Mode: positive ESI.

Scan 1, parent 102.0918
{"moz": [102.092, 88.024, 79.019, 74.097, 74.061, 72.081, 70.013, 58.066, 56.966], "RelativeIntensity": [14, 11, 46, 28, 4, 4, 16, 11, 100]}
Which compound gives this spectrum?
Ion formula probably C5H12NO+. This ion alone may not settle the call. The spectrum may be mixed. Retention 7.9 min. Energy setting: 30.

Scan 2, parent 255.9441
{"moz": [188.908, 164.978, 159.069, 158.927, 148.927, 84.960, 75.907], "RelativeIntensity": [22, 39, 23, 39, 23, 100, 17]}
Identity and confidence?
Likely inorganic or metal-containing ion. A better scan would help confirm this. (p = 0.78). Retention 7.9 min. Energy setting: 30.

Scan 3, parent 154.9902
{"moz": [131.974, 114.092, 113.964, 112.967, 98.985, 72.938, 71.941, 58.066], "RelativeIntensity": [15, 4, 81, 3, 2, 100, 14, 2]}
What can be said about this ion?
Likely inorganic or metal-containing ion. (p = 0.80). Retention 7.9 min. Energy setting: 30.

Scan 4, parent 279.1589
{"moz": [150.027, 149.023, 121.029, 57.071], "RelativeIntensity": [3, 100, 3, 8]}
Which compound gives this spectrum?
Tentatively Dibutyl phthalate, CCCCOC(=O)c1ccccc1C(=O)OCCCC or a related isomer (C16H22O4, [M+H]+). Class: Benzene and substituted derivatives. (p = 0.68). Retention 7.9 min. Energy setting: 30.
Chance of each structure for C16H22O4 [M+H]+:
  Dibutyl phthalate, CCCCOC(=O)c1ccccc1C(=O)OCCCC (0.68)
  Diisobutyl phthalate, CC(C)COC(=O)c1ccccc1C(=O)OCC(C)C (0.09)
  not listed (0.23)
Annotated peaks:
  149.023 C8H5O3+
  57.071 C4H9+

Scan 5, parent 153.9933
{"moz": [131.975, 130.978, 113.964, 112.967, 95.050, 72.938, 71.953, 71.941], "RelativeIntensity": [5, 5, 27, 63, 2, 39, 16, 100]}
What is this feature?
Likely inorganic or metal-containing ion. (p = 0.80). Retention 7.9 min. Energy setting: 30.

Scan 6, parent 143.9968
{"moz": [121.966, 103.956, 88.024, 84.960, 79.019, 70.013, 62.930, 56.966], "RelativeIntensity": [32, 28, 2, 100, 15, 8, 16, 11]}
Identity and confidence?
Likely inorganic or metal-containing ion. (p = 0.80). Retention 7.9 min. Energy setting: 30.

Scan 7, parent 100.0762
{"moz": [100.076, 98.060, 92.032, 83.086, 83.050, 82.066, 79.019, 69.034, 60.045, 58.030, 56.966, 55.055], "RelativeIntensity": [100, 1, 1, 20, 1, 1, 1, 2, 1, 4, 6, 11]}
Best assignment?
Ion formula probably C5H10NO+. The spectrum may be mixed. Retention 7.9 min. Energy setting: 30.

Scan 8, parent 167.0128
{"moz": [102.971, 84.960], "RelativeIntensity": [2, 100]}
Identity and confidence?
Likely inorganic or metal-containing ion. (p = 0.80). Retention 7.9 min. Energy setting: 30.

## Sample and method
Mass spectrometer: Thermo Q Exactive Orbitrap
This injection: run type: pooled QC; method: positive mode, reversed phase; material: Cultured cells; chromatography: Reversed phase; Acquity UPLC HSS T3 (150 x 2.1mm,1.8um)
Data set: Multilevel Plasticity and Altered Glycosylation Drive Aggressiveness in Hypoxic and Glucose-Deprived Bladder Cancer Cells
